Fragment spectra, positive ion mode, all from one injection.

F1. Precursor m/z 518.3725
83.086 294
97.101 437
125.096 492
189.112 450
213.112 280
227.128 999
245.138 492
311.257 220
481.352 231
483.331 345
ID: Low-mass fragments fit 97.101 C7H13+, 83.086 C6H11+. Formula: undetermined. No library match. It comes off at 5.3 min.

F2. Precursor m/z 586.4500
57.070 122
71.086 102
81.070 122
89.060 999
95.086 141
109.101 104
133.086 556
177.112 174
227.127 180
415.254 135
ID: Tentatively CCCCCCCCCCCOCCOCCOCCOCCOCCOCCOCCOCCOCCO or a related isomer (C29H60O10, [M+NH4]+). A better scan would help confirm this. (p = 0.55). It comes off at 5.3 min.
Possible structures for C29H60O10 [M+NH4]+ (probability): CCCCCCCCCCCOCCOCCOCCOCCOCCOCCOCCOCCOCCO (55%); other (45%)
Assigned peaks: 57.070 C4H9+; 71.086 C5H11+; 81.070 C6H9+; 89.060 C4H9O2+; 95.086 C7H11+; 109.101 C8H13+; 177.112 C8H17O4+; 227.127 C12H19O4+; 415.254 C18H39O10+

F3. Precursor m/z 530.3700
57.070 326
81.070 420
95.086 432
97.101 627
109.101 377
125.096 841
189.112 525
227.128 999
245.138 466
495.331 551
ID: Tentative composition C28H52NO8+. Another ion of the same compound would help confirm this. (p = 0.77). It comes off at 5.3 min.
Assigned peaks: 57.070 C4H9+; 81.070 C6H9+; 95.086 C7H11+; 97.101 C7H13+; 109.101 C8H13+; 189.112 C9H17O4+; 227.128 C12H19O4+; 245.138 C12H21O5+; 495.331 C28H47O7+ (H2O + NH3 lost)

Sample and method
Species: Homo sapiens
MS platform: Q Exactive
This injection: material: anal region; method: C18 positive ESI, Q Exactive; clinical group: healthy; extract: ethanol-water (9:1)
Title: Amerindians UrbanizationGradient
Tags: feces, urine, skin, urban
Repository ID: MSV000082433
